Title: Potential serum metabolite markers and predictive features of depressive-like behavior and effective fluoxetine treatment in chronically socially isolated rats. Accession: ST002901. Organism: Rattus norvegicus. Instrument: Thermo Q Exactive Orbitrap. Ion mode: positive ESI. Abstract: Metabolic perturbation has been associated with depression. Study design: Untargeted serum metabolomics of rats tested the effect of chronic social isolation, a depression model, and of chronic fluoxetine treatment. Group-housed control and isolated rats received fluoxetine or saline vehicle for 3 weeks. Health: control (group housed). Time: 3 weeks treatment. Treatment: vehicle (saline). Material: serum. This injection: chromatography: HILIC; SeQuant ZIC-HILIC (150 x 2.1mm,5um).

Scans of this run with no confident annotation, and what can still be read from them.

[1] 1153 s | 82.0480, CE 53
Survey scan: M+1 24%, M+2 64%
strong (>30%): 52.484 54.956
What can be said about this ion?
Tentative composition C4H5N2+. The selected precursor is its M+1 isotope peak.

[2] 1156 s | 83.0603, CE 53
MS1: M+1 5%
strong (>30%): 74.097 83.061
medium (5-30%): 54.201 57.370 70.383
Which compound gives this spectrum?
The ion is C4H7N2+. This scan alone may not settle the call. Much of the strong signal is not assigned to this ion.

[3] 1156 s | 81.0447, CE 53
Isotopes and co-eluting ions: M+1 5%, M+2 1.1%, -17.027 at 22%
strong (>30%): 54.034 [C3H4N+ (HCN lost)] 81.045 [C4H5N2+ precursor]
medium (5-30%): 53.998
weak (<5%): 53.071
What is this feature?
Ion C4H5N2+, likely [M+H]+ of C4H4N2; structure open.
Possible structures for C4H4N2 [M+H]+ (probability): Pyrimidine, c1cncnc1 (0.37); Pyrazine, c1cnccn1 (0.17); Pyridazine, c1ccnnc1 (0.05); none of these (0.41)

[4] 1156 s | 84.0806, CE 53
strong (>30%): 56.050 [C3H6N+ (C2H4 lost)] 84.081 [C5H10N+ precursor]
medium (5-30%): 55.055 [C4H7+ (CH3N lost)] 80.995
Which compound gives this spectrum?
Ion C5H10N+, likely [M+H]+ of C5H9N; structure open. The spectrum may be mixed.
Possible structures for C5H9N [M+H]+ (probability): Pentanenitrile, CCCCC#N (0.20); 2-Methylbutyronitrile, CCC(C)C#N (0.10); 2-methyl-1-azabicyclo[1.1.1]pentane, CC1C2CN1C2 (0.09); none of these (0.61)

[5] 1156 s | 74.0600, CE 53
strong (>30%): 56.050 [C3H6N+ (H2O lost)] 57.034 [C3H5O+ (NH3 lost)] 57.070 74.060 [C3H8NO+ precursor]
medium (5-30%): 53.965
Identity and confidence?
Ion C3H8NO+, likely [M+H]+ of C3H7NO; structure open. The spectrum may be mixed.
Possible structures for C3H7NO [M+H]+ (probability): Aminoacetone, CC(=O)CN (0.51); none of these (0.49)

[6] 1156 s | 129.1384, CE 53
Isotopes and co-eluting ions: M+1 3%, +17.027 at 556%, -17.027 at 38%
strong (>30%): 84.081 [C5H10N+ (C2H7N lost)] 88.076 112.112 [C7H14N+ (NH3 lost)]
medium (5-30%): 83.061 95.996 129.139 [C7H17N2+ precursor]
Annotation?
Ion C7H17N2+, likely [M+H]+ of C7H16N2; structure open.

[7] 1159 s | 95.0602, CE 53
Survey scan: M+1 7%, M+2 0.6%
strong (>30%): 54.034 [C3H4N+ (C2H3N lost)]
medium (5-30%): 95.061 [C5H7N2+ precursor]
weak (<5%): 92.836
What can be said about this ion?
The ion is C5H7N2+. This scan alone may not settle the call.

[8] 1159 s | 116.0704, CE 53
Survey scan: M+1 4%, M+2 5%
strong (>30%): 70.065 [C4H8N+ (CH2O2 lost)]
medium (5-30%): 71.013 [C3H3O2+ (C2H7N lost)] 116.071 [C5H10NO2+ precursor]
weak (<5%): 88.040
Best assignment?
Ion C5H10NO2+, likely [M+H]+ of C5H9NO2; structure open. Class: Carboxylic acids and derivatives.
Possible structures for C5H9NO2 [M+H]+ (probability): Proline, O=C(O)C1CCCN1 (0.34); none of these (0.66)

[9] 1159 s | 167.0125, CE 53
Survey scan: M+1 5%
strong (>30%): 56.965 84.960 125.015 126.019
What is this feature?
Likely inorganic or metal-containing ion. This scan alone may not settle the call.

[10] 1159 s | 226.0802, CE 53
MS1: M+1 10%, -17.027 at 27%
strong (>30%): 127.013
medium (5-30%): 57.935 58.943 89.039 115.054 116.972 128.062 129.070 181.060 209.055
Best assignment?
The ion is C12H15ClNO+. The selected precursor is its M+2 isotope peak.

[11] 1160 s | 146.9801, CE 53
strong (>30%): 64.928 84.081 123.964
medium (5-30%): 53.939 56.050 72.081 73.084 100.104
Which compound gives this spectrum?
Likely inorganic or metal-containing ion.

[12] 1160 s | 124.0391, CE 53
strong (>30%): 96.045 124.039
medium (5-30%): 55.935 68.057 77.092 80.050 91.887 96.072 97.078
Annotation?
[M+H]+ of C6H5NO2; best candidate, uncertain: nicotinic acid, O=C(O)c1cccnc1. The spectrum may be mixed.

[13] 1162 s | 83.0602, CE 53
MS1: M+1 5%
strong (>30%): 56.050 [C3H6N+ (HCN lost)]
medium (5-30%): 54.104 57.503 74.792 77.150 79.997
Annotation?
Ion C4H7N2+, likely [M+H]+ of C4H6N2; structure open. This scan alone may not settle the call.
Possible structures for C4H6N2 [M+H]+ (probability): Fomepizole, Cc1cn[nH]c1 (0.29); 1-Methylimidazole, Cn1ccnc1 (0.10); 4-methylimidazole, Cc1cnc[nH]1 (0.06); none of these (0.55)

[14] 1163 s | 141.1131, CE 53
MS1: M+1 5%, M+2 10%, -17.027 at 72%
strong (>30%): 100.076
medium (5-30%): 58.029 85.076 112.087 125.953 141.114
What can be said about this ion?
Tentative composition C6H13N4+. Much of the strong signal is not assigned to this ion.

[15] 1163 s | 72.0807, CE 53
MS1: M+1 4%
strong (>30%): 72.081 [C4H10N+ precursor]
medium (5-30%): 55.055 [C4H7+ (NH3 lost)] 56.050 [C3H6N+ (CH4 lost)] 57.058 70.065
weak (<5%): 50.430 51.856 56.374 57.060 62.303
Annotation?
The ion is C4H10N+.

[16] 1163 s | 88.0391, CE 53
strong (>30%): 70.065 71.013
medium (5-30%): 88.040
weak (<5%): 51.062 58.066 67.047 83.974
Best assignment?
The ion is C3H6NO2+. The spectrum may be mixed.

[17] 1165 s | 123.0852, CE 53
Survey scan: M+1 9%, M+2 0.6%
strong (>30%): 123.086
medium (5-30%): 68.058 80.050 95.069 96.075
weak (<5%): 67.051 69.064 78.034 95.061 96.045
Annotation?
Neutral losses: HCN to 96.075.

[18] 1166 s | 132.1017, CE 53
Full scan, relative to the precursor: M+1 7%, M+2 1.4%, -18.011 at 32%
strong (>30%): 86.097 [C5H12N+ (CH2O2 lost)]
medium (5-30%): 53.783 69.070 [C5H9+ (CH5NO2 lost)] 75.710 127.595 129.773
Best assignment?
Ion C6H14NO2+, likely [M+H]+ of C6H13NO2; structure open.
Possible structures for C6H13NO2 [M+H]+ (probability): Isoleucine, CCC(C)C(N)C(=O)O (0.15); Norleucine, CCCCC(N)C(=O)O (0.06); none of these (0.79)

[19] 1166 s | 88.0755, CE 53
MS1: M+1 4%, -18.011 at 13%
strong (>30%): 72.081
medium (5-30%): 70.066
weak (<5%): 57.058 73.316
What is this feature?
Ion C4H10NO+, likely [M+H]+ of C4H9NO; structure open.

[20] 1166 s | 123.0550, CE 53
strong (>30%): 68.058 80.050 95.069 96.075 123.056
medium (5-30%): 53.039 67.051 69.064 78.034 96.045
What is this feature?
The ion is C6H7N2O+. The spectrum may be mixed.

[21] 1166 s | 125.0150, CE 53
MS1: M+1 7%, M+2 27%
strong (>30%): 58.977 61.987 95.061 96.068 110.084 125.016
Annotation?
The ion is C7H6Cl+. This scan alone may not settle the call.

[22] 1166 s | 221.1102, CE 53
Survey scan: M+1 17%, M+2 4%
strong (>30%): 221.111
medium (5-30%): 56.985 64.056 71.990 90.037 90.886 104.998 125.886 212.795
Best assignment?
[M+H]+ of C12H16N2S; best candidate, uncertain: Xylazine, Cc1cccc(C)c1NC1=NCCCS1.

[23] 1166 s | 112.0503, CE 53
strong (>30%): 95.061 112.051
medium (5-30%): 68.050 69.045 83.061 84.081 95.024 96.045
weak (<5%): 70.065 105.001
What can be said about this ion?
Ion C4H6N3O+, likely [M+H]+ of C4H5N3O; structure open. Much of the strong signal is not assigned to this ion. The spectrum may be mixed.

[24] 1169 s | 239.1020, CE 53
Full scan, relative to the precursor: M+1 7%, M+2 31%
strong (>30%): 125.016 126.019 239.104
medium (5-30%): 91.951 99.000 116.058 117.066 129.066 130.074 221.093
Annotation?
The ion is C13H17ClNO+. The selected precursor is its M+1 isotope peak.

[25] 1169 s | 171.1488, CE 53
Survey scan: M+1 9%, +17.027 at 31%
strong (>30%): 55.055 [C4H7+] 72.045 [C3H6NO+ (C6H13N lost)]
medium (5-30%): 83.086 [C6H11+ (C3H8N2O lost)] 89.071 [C3H9N2O+ (C6H10 lost)] 171.150 [C9H19N2O+ precursor]
Annotation?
[M+H]+ of C9H18N2O; best candidate, uncertain: 3-Cyclohexyl-1,1-dimethylurea, CN(C)C(=O)NC1CCCCC1.
Possible structures for C9H18N2O [M+H]+ (probability): 3-Cyclohexyl-1,1-dimethylurea, CN(C)C(=O)NC1CCCCC1 (0.52); none of these (0.48)

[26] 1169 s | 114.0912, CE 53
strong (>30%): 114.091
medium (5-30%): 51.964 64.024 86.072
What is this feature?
Tentative composition C6H12NO+. The spectrum may be mixed.

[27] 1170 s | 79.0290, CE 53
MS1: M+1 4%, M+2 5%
strong (>30%): 52.019 [C3H2N+ (HCN lost)]
medium (5-30%): 52.021 55.264 64.988
What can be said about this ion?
Ion C4H3N2+, likely [M+H]+ of C4H2N2; structure open.
Possible structures for C4H2N2 [M+H]+ (probability): fumaronitrile, N#CC=CC#N (0.12); none of these (0.88)

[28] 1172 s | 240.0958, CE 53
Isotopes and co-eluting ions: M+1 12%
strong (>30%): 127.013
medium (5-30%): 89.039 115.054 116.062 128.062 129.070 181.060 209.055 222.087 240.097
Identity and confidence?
The ion is C13H17ClNO+. The selected precursor is its M+2 isotope peak.

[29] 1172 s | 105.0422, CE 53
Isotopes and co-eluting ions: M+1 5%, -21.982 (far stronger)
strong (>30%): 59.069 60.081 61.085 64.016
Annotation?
The ion is C4H6N2Na+. This ion alone may not settle the call.

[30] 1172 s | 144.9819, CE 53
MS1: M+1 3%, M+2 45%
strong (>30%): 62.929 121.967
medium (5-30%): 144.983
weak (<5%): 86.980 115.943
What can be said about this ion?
Likely inorganic or metal-containing ion.

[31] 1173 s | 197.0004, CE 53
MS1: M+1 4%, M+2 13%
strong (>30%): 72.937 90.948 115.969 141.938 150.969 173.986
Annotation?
Likely inorganic or metal-containing ion.

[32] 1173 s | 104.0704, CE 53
strong (>30%): 58.066 [C3H8N+ (CH2O2 lost)] 60.081 [C3H10N+ (CO2 lost)]
medium (5-30%): 59.073 104.071 [C4H10NO2+ precursor]
weak (<5%): 53.027
Identity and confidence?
Ion C4H10NO2+, likely [M+H]+ of C4H9NO2; structure open. The spectrum may be mixed.

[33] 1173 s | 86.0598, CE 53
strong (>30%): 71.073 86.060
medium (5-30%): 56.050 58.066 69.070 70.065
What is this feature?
Ion C4H8NO+, likely [M+H]+ of C4H7NO; structure open. The spectrum may be mixed.

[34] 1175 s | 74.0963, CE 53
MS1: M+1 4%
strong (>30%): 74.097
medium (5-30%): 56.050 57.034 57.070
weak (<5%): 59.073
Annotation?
The ion is C4H12N+.
